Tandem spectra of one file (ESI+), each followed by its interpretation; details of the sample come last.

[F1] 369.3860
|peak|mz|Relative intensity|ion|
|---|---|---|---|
|1|324.3276|100|C21H42NO+ (loss of C2H7N)|
|2|325.3296|23||
|3|369.3843|22|C23H49N2O+ (precursor)|
|4|326.3322|2||
|5|324.9171|1||
Identity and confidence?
[M+H]+ of C23H48N2O; probably Stearamidopropyl dimethylamine, CCCCCCCCCCCCCCCCCC(=O)NCCCN(C)C or a near isomer. Class: Fatty Acyls. Confidence 0.80. tR 513 s.
Chance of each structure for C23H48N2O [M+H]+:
0.80 Stearamidopropyl dimethylamine, CCCCCCCCCCCCCCCCCC(=O)NCCCN(C)C
0.20 none of these

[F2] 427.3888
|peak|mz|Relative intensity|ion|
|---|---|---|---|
|1|324.3262|100|C21H42NO+|
|2|325.3294|26||
|3|309.2794|8|C20H37O2+|
|4|326.3297|4||
|5|385.1758|3||
Annotation?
[M+H]+ of C25H50N2O3; a weak lead is carboxymethyl-dimethyl-[3-(octadecanoylamino)propyl]azanium, CCCCCCCCCCCCCCCCCC(=O)NCCC[N+](C)(C)CC(=O)[O-] or something close to it. Confidence 0.69. tR 516 s.
Chance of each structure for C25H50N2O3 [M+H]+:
0.69 carboxymethyl-dimethyl-[3-(octadecanoylamino)propyl]azanium, CCCCCCCCCCCCCCCCCC(=O)NCCC[N+](C)(C)CC(=O)[O-]
0.06 CC(C)CCCCCCCCCCCCCCC(=O)NCCC[N+](C)(C)CC(=O)[O-]
0.25 none of these

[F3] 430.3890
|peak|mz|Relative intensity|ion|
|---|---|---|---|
|1|311.2946|100|C20H39O2+|
|2|312.2971|24||
|3|430.3885|10|C25H52NO4+ (precursor)|
|4|313.3008|2||
|5|297.2797|1||
What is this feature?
[M]+ of C25H52NO4; a weak lead is bis(2-hydroxyethyl)-methyl-(2-octadecanoyloxyethyl)azanium, CCCCCCCCCCCCCCCCCC(=O)OCC[N+](C)(CCO)CCO or something close to it. Confidence 0.62. tR 529 s.
Chance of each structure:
0.62 bis(2-hydroxyethyl)-methyl-(2-octadecanoyloxyethyl)azanium, CCCCCCCCCCCCCCCCCC(=O)OCC[N+](C)(CCO)CCO as [M]+
0.04 2-(2-prop-2-enoxyethoxy)ethyl octadecanoate, C=CCOCCOCCOC(=O)CCCCCCCCCCCCCCCCC as [M+NH4]+
0.03 2-[2-[2-(methylamino)ethoxy]ethoxy]ethyl octadecanoate, CCCCCCCCCCCCCCCCCC(=O)OCCOCCOCCNC as [M+H]+
0.31 none of these

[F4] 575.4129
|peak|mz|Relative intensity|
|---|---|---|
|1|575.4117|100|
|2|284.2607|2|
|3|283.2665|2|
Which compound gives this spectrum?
Ion formula C29H60NaO9+; adduct and structure open. Another ion of the same compound would help confirm this. tR 530 s.

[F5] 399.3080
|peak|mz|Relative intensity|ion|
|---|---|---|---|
|1|311.2940|100|C20H39O2+ (loss of CH5NaO3)|
|2|399.3077|65|C21H44NaO5+ (precursor)|
|3|312.2974|23||
|4|338.3360|2||
|5|109.1002|1||
|6|121.1011|1||
What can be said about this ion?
[M+Na]+ of C21H44O5; a weak lead is 2-[2-[2-(2-tridecan-7-yloxyethoxy)ethoxy]ethoxy]ethanol, CCCCCCC(CCCCCC)OCCOCCOCCOCCO or something close to it. Class: Organooxygen compounds. Another ion of the same compound would help confirm this. Confidence 0.51. tR 546 s.

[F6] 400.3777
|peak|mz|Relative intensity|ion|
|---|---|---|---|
|1|311.2933|100|C20H39O2+ (loss of C4H11NO)|
|2|312.2959|24||
|3|400.3798|16|C24H50NO3+ (precursor)|
|4|313.3021|4||
Identity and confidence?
[M]+ of C24H50NO3; a weak lead is 2-hydroxyethyl-dimethyl-(2-octadecanoyloxyethyl)azanium, CCCCCCCCCCCCCCCCCC(=O)OCC[N+](C)(C)CCO or something close to it. Confidence 0.59. tR 548 s.
Chance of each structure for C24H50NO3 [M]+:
0.59 2-hydroxyethyl-dimethyl-(2-octadecanoyloxyethyl)azanium, CCCCCCCCCCCCCCCCCC(=O)OCC[N+](C)(C)CCO
0.41 none of these

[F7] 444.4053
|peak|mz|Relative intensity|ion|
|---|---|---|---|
|1|311.2941|100|C20H39O2+|
|2|312.2974|28||
|3|444.4045|11|C26H54NO4+ (precursor)|
|4|313.2998|3||
|5|325.3104|1||
Identity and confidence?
Tentative composition C26H54NO4+. Confidence 0.68. tR 563 s.
Chance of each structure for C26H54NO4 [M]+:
0.11 CCCCCCCCCCCCCCCCCC(=O)OCC[N+](C)(C)CCOCCO (in silico)
0.89 none of these

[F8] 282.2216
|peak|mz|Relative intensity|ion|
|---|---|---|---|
|1|282.2209|100|C20H28N+ (precursor)|
|2|134.0965|58|C9H12N+|
|3|226.1591|12|C16H20N+ (loss of C4H8)|
|4|267.2042|6||
|5|135.0999|6||
|6|148.1141|5||
|7|170.0947|4|C12H12N+|
|8|106.0683|4||
Which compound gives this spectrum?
Tentatively N-phenyl-4-(2,4,4-trimethylpentan-2-yl)aniline, CC(C)(C)CC(C)(C)c1ccc(Nc2ccccc2)cc1 (C20H27N, [M+H]+). Class: Benzene and substituted derivatives. Confidence 0.54. tR 594 s.
Chance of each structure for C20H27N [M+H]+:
0.54 N-phenyl-4-(2,4,4-trimethylpentan-2-yl)aniline, CC(C)(C)CC(C)(C)c1ccc(Nc2ccccc2)cc1
0.10 DBDPA, CC(C)(C)c1ccc(Nc2ccc(C(C)(C)C)cc2)cc1
0.06 4-(2-methylheptan-2-yl)-N-phenylaniline, CCCCCC(C)(C)c1ccc(Nc2ccccc2)cc1
0.30 none of these

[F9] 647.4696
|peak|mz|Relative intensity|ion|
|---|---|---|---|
|1|647.4697|100|C33H68NaO10+ (precursor)|
|2|133.0843|8||
|3|177.1118|7||
|4|144.0790|5||
|5|166.0907|5||
|6|188.1045|3||
|7|471.3297|3|C24H48NaO7+|
|8|463.2495|3|C20H40NaO10+|
Best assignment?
Tentative composition C33H68NaO10+. This scan alone may not settle the call. Confidence 0.72. tR 595 s.
Chance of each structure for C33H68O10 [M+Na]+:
0.15 CCCCCCCCCCCCCCCOCCOCCOCCOCCOCCOCCOCCOCCOCCO
0.06 CCCCCCCCCCCCOCC(C)OCC(C)OCC(C)OCCOCCOCCOCCOCCOCCO
0.05 CCCCCCCCCCCCCOCCOCCOCCOCCOCCOCCOCCOCCOCCOCC
0.74 none of these

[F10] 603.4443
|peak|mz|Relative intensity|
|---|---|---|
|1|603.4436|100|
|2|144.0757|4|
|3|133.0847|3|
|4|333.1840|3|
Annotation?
Tentative composition C31H64NaO9+. This scan alone may not settle the call. tR 599 s.

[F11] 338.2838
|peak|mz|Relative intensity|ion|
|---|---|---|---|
|1|338.2840|100|C24H36N+ (precursor)|
|2|134.0958|27|C9H12N+|
|3|266.1909|5|C19H24N+ (piece *C(C)(C)c1ccc(Nc2ccc(C(C)(C)C)cc2)cc1)|
|4|135.1004|5||
|5|267.1976|5||
|6|256.2632|3||
|7|282.2156|2||
|8|106.0627|2||
Which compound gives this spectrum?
[M+H]+ of C24H35N, probably CC(C)(C)CC(C)(C)c1ccc(Nc2ccc(C(C)(C)C)cc2)cc1. Class: Benzene and substituted derivatives. Confidence 0.75. tR 660 s.
Chance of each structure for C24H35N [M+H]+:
0.75 CC(C)(C)CC(C)(C)c1ccc(Nc2ccc(C(C)(C)C)cc2)cc1
0.25 none of these

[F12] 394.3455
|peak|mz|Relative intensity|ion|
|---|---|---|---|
|1|394.3457|100|C28H44N+ (precursor)|
|2|134.0967|13|C9H12N+|
|3|322.2509|7|C23H32N+ (piece *C(C)(C)c1ccc(Nc2ccc(C(C)(C)CC(C)(C)C)cc2)cc1)|
|4|323.2599|6||
|5|135.0994|2||
What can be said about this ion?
[M+H]+ of C28H43N, probably DODPA, CC(C)(C)CC(C)(C)c1ccc(Nc2ccc(C(C)(C)CC(C)(C)C)cc2)cc1. Class: Benzene and substituted derivatives. Confidence 0.71. tR 718 s.
Chance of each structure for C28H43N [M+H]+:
0.71 DODPA, CC(C)(C)CC(C)(C)c1ccc(Nc2ccc(C(C)(C)CC(C)(C)C)cc2)cc1
0.12 CCCCCC(C)(C)c1ccc(Nc2ccc(C(C)(C)CCCCC)cc2)cc1
0.04 CCC(C)(C)C(C)(C)c1ccc(Nc2ccc(C(C)(C)C(C)(C)CC)cc2)cc1
0.13 none of these

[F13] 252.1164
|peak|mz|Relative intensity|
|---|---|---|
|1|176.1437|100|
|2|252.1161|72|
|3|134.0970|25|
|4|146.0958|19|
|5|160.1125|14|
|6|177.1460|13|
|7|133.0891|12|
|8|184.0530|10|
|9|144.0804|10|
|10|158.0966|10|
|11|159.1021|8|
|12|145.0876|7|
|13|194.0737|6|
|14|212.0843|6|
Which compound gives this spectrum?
Ranked ion formulas (unconfirmed): C12H18N3OS+ 0.24. Mass differences fit C5H8 to 184.0530. tR 853 s.

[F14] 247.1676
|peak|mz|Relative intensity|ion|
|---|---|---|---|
|1|124.0877|100|C6H10N3+|
|2|148.0875|29|C8H10N3+ (loss of C4H9N3)|
|3|165.1140|17|C8H13N4+ (loss of C4H6N2)|
|4|107.0607|9|C6H7N2+|
|5|125.0910|7||
|6|189.1146|7|C10H13N4+ (loss of C2H6N2)|
|7|149.0885|3||
|8|206.1406|2||
|9|166.1163|1||
|10|126.0970|1||
Best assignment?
Tentative composition C12H19N6+. Confidence 0.74. tR 855 s.

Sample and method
Source given for the study: Homo sapiens
MS platform: maXis
Material: child mattress dust
Health: no asthma
Project: Mattress Dust
Repository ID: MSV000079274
